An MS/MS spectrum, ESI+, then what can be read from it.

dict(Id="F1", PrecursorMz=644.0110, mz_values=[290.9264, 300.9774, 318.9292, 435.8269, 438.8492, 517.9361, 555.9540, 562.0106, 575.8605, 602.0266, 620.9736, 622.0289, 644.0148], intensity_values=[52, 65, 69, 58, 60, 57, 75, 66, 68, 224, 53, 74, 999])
Reads as inorganic or metal-containing ion. Estimated probability 0.65. Observed at 63 s.

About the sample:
MS platform: maXis
Sample metadata: run type: blank; method: C18 reversed phase LC, maXis Q-TOF, ESI positive
Title: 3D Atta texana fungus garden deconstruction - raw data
Tags: Atta texana, Fungus-growing Atta texana
Accession: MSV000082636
